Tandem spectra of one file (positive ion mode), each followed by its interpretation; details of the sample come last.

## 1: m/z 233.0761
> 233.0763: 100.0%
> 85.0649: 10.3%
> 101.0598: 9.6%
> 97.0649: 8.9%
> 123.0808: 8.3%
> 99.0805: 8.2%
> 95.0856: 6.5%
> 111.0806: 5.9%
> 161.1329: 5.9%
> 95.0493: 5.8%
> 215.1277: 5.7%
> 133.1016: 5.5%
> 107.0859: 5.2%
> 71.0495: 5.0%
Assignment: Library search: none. Formula: undetermined. Fragments with one fitting formula: 133.1016 C10H13+, 107.0859 C8H11+, 101.0598 C5H9O2+, 95.0493 C6H7O+, 71.0495 C4H7O+. Elutes at 3.1 min.

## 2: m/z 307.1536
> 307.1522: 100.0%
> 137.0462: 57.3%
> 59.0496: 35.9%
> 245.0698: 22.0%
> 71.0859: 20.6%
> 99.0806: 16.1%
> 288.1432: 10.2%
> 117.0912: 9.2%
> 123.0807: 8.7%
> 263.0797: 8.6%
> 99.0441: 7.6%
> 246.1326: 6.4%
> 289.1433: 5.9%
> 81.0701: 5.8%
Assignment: Peaks explained: 123.0807 C8H11O+, 117.0912 C6H13O2+, 99.0806 C6H11O+, 99.0441 C5H7O2+, 71.0859 C5H11+, 59.0496 C3H7O+. Tentative composition C15H24NaO5+. Elutes at 3.1 min.

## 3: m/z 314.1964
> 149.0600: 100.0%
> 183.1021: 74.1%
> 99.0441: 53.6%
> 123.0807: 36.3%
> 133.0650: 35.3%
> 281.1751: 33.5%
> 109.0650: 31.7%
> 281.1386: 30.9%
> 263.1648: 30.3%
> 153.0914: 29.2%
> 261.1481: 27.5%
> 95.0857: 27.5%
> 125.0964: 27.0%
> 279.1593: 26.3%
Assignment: Fragment formulas: 183.1021 C10H15O3+, 149.0600 C9H9O2+, 99.0441 C5H7O2+. Tentative composition C16H28NO5+. Elutes at 3.1 min.

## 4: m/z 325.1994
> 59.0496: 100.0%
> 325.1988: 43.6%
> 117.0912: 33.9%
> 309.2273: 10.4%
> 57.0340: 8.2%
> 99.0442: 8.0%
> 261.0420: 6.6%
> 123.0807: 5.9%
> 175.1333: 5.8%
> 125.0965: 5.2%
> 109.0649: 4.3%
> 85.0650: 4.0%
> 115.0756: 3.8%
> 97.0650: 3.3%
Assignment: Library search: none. Formula: undetermined. Fragments with one fitting formula: 125.0965 C8H13O+, 123.0807 C8H11O+, 117.0912 C6H13O2+, 99.0442 C5H7O2+, 59.0496 C3H7O+, 57.0340 C3H5O+. Elutes at 3.1 min.

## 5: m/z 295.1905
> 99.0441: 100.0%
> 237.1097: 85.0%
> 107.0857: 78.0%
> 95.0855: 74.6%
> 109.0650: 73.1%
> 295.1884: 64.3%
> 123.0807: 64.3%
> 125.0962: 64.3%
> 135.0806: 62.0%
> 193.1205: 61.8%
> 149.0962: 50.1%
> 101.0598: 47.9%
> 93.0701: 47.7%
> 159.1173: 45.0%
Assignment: C17H27O4+; most likely C17H26O4 as [M+H]+. No structure assigned. Elutes at 3.1 min.

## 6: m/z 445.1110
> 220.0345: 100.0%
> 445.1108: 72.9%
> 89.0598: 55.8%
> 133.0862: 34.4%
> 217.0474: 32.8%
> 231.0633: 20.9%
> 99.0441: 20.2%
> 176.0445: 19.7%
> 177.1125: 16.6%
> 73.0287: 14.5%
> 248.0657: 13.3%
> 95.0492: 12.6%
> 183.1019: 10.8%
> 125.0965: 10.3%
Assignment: Fragments: 133.0862 C6H13O3+, 89.0598 C4H9O2+. Tentative composition C20H22NaO10+. Elutes at 3.1 min.
Ranked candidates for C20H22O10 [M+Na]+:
- COc1cc(C(=O)C(CO)Oc2c(OC)cc(C(=O)O)cc2OC)cc(OC)c1O, p=0.18
- other, p=0.82

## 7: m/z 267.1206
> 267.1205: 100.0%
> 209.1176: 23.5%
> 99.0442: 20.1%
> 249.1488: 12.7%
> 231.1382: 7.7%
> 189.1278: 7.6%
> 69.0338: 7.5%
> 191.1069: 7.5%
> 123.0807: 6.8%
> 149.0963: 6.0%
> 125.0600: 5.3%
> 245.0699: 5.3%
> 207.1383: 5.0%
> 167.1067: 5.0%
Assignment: Peaks explained: 209.1176 C12H17O3+, 191.1069 C12H15O2+, 149.0963 C10H13O+, 123.0807 C8H11O+, 99.0442 C5H7O2+, 69.0338 C4H5O+. C12H20NaO5+; most likely C12H20O5 as [M+Na]+. No structure assigned. Elutes at 3.1 min.

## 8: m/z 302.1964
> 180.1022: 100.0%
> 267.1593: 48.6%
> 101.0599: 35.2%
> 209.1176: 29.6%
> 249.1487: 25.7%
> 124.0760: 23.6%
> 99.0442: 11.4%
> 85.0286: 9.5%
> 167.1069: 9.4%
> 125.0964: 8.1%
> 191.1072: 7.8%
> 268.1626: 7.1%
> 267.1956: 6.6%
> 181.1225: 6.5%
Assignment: Ion formula C15H28NO5+; adduct and structure open. Elutes at 3.2 min.

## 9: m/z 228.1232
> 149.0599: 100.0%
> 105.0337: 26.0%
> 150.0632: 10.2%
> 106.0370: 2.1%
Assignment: Assigned ions: 149.0599 C9H9O2+, 105.0337 C7H5O+. [M+NH4]+ of C11H14O4, probably 2-(2-Hydroxyethoxy)ethyl benzoate, O=C(OCCOCCO)c1ccccc1. Class: Benzene and substituted derivatives. Elutes at 3.2 min.
Ranked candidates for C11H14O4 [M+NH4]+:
- 2-(2-Hydroxyethoxy)ethyl benzoate, O=C(OCCOCCO)c1ccccc1, p=0.82
- other, p=0.18

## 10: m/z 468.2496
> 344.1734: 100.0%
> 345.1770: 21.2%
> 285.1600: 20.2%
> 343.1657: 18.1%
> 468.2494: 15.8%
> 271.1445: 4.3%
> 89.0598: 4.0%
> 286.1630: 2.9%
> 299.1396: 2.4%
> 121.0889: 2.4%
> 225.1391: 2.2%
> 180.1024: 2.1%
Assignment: Tentative composition C26H34N3O5+. A better scan would help confirm this. Elutes at 3.2 min.

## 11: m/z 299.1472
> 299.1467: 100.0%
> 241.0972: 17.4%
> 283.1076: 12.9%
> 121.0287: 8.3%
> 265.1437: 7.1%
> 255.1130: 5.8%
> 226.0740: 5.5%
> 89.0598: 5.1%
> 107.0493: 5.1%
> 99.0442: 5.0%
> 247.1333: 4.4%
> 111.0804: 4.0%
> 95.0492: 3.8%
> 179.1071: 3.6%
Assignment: Tentative composition C13H24NaO6+. The call may need more than this one scan. Elutes at 3.2 min.

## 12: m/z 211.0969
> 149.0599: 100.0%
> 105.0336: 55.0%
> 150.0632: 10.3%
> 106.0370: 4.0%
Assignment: [M+H]+ of C11H14O4; a weak lead is 2-(2-Hydroxyethoxy)ethyl benzoate, O=C(OCCOCCO)c1ccccc1 or something close to it. Class: Benzene and substituted derivatives. Elutes at 3.3 min.
Ranked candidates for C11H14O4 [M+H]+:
- 2-(2-Hydroxyethoxy)ethyl benzoate, O=C(OCCOCCO)c1ccccc1, p=0.44
- other, p=0.56

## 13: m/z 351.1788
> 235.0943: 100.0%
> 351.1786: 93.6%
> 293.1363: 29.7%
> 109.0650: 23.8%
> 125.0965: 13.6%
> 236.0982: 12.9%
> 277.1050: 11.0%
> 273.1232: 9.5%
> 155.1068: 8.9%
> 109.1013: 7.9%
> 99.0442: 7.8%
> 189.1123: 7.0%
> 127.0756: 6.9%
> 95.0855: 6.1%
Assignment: Main product ions: 293.1363 C14H22NaO5+, 277.1050 C13H18NaO5+, 235.0943 C11H16NaO4+, 155.1068 C9H15O2+, 125.0965 C8H13O+, 109.0650 C7H9O+. C17H28NaO6+; most likely C17H28O6 as [M+Na]+. No structure assigned. Elutes at 3.3 min.

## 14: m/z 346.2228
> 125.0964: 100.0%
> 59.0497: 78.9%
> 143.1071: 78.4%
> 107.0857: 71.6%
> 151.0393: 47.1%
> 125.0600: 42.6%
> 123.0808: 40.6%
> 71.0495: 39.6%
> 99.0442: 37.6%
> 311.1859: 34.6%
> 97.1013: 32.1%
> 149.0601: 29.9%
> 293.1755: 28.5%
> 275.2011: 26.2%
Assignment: C17H32NO6+; most likely C17H28O6 as [M+NH4]+. No structure assigned. Elutes at 3.3 min.

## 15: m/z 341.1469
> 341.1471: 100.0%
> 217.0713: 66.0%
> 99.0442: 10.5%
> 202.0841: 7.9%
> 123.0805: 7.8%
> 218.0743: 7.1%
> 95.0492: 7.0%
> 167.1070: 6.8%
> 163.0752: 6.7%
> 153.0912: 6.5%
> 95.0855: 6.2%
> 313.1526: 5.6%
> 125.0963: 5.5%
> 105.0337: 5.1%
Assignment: Tentative composition C17H22N2NaO4+. A better scan would help confirm this. Elutes at 3.3 min.

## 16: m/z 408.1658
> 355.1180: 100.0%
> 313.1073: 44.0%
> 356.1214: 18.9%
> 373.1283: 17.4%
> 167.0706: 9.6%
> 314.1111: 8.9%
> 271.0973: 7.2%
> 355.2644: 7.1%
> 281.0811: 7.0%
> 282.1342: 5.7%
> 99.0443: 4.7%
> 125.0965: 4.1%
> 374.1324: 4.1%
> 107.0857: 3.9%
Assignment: Fragments: 355.1180 C20H19O6+, 313.1073 C18H17O5+. Tentatively COc1cc(CCC(=O)O)cc(-c2cc(CCC(=O)O)cc(OC)c2O)c1O (C20H22O8, [M+NH4]+). Elutes at 3.3 min.
Ranked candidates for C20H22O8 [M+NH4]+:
- COc1cc(CCC(=O)O)cc(-c2cc(CCC(=O)O)cc(OC)c2O)c1O, p=0.60
- other, p=0.40

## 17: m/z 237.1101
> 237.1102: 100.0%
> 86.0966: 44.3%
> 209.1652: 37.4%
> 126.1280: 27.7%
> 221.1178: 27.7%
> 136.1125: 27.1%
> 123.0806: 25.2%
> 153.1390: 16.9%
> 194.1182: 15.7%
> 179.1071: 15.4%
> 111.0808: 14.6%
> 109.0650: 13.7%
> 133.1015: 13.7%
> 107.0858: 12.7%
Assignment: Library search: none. Formula: undetermined. Fragments with one fitting formula: 123.0806 C8H11O+, 111.0808 C7H11O+, 109.0650 C7H9O+, 107.0858 C8H11+, 86.0966 C5H12N+. Often a marker: 86.0966 (leucine or isoleucine immonium); isomers are possible. Elutes at 3.3 min.

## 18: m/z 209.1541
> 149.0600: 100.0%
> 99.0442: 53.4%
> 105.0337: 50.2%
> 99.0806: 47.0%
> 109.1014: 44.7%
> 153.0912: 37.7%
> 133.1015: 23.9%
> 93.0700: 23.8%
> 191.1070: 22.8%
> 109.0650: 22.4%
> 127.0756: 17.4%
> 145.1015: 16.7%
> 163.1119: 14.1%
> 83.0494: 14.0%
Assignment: C13H21O2+; most likely C13H20O2 as [M+H]+. No structure assigned. Elutes at 3.3 min.

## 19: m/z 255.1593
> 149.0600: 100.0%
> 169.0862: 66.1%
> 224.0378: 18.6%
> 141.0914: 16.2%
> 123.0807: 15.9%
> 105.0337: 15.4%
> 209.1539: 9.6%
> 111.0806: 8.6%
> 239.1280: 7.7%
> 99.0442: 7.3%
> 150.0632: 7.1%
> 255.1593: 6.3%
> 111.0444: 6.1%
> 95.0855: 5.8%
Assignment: Fragments: 169.0862 C9H13O3+, 141.0914 C8H13O2+, 123.0807 C8H11O+. C14H23O4+; most likely C14H22O4 as [M+H]+. No structure assigned. Much of the strong signal is not assigned to this ion. Elutes at 3.3 min.

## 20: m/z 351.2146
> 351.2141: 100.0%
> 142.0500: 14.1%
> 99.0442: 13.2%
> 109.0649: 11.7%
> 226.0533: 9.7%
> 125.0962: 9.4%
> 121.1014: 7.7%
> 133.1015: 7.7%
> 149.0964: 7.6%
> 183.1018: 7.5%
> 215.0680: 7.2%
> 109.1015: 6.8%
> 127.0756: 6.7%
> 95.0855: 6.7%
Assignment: C18H32NaO5+; most likely C18H32O5 as [M+Na]+. No structure assigned. A better scan would help confirm this. Elutes at 3.4 min.

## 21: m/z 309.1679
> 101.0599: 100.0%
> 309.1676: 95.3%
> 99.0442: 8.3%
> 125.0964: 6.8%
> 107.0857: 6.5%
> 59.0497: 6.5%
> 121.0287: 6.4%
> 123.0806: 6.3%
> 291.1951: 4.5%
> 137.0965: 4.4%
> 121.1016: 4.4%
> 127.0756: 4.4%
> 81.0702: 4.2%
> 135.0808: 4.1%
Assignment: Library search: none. Ranked ion formulas (unconfirmed): C15H26NaO5+ (score 0.08, explains 89%). Fragments with one fitting formula: 125.0964 C8H13O+, 123.0806 C8H11O+, 107.0857 C8H11+, 101.0599 C5H9O2+, 99.0442 C5H7O2+, 59.0497 C3H7O+. Elutes at 3.4 min.

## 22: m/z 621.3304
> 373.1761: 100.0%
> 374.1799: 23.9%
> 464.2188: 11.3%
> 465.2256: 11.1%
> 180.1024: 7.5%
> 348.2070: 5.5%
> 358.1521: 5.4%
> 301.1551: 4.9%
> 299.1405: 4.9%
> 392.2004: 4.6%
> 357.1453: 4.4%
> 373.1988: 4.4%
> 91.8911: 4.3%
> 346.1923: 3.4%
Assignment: Fragments: 464.2188 C26H30N3O5+, 373.1761 C20H25N2O5+, 348.2070 C22H26N3O+, 301.1551 C17H21N2O3+, 299.1405 C17H19N2O3+, 180.1024 C10H14NO2+. Tentative composition C34H45N4O7+. Elutes at 3.4 min.

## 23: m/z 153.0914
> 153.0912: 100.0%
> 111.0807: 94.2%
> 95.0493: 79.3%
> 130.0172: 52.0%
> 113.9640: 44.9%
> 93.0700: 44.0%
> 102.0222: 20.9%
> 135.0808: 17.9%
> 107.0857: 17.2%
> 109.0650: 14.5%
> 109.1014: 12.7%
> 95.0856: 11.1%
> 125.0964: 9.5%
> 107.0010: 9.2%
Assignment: C9H13O2+; most likely C9H12O2 as [M+H]+. No structure assigned. Elutes at 3.4 min.

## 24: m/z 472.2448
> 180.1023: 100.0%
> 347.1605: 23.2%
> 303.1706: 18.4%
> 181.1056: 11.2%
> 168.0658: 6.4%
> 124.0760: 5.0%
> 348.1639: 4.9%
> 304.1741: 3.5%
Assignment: C25H34N3O6+; most likely C25H33N3O6 as [M+H]+. No structure assigned. A better scan would help confirm this. Elutes at 3.4 min.

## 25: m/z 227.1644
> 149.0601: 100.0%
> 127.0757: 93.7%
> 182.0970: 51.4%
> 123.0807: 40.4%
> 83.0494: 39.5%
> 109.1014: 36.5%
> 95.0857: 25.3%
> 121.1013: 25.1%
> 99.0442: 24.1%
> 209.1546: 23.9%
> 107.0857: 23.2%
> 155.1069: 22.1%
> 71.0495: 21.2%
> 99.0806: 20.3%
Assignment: Peaks explained: 127.0757 C7H11O2+, 123.0807 C8H11O+, 121.1013 C9H13+, 109.1014 C8H13+, 95.0857 C7H11+, 83.0494 C5H7O+. C13H23O3+; most likely C13H22O3 as [M+H]+. No structure assigned. Elutes at 3.4 min.

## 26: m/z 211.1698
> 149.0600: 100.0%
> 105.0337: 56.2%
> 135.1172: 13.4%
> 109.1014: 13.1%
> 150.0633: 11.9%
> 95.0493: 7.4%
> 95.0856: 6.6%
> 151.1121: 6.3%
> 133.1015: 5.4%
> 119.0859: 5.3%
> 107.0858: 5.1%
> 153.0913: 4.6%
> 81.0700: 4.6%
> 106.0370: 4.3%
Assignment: Fragment formulas: 151.1121 C10H15O+, 135.1172 C10H15+, 133.1015 C10H13+, 109.1014 C8H13+, 95.0856 C7H11+, 95.0493 C6H7O+. C13H23O2+; most likely C13H22O2 as [M+H]+. No structure assigned. Much of the strong signal is not assigned to this ion. Elutes at 3.4 min.

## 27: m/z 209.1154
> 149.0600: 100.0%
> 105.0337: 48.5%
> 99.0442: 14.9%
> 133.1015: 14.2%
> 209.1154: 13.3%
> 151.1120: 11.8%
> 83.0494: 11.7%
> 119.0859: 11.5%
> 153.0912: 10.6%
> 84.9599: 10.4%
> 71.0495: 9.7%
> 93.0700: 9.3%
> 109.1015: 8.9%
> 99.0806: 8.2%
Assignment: Tentative composition C10H18NaO3+. The call may need more than this one scan. Elutes at 3.5 min.

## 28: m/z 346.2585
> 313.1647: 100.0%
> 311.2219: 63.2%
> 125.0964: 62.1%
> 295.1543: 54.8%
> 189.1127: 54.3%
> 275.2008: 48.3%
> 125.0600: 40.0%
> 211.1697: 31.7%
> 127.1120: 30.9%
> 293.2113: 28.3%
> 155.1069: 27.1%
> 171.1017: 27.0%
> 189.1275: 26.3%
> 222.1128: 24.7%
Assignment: C18H36NO5+; most likely C18H32O5 as [M+NH4]+. No structure assigned. Elutes at 3.5 min.

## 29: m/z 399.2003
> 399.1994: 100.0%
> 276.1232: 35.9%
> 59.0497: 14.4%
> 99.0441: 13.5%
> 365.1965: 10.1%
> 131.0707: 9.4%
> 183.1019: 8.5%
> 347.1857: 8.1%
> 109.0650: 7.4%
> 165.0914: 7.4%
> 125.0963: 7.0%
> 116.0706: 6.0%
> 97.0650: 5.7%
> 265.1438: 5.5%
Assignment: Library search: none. Formula: undetermined. Fragments with one fitting formula: 131.0707 C6H11O3+, 125.0963 C8H13O+, 116.0706 C5H10NO2+, 109.0650 C7H9O+, 99.0441 C5H7O2+, 97.0650 C6H9O+, 59.0497 C3H7O+. Elutes at 3.5 min.

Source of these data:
Sample origin: Homo sapiens
Instrument: Q Exactive
Study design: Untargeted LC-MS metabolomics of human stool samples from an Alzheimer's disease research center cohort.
Material: stool
Title: U19 Stanford ADRC Samples
Keywords: metabolomics, stool samples
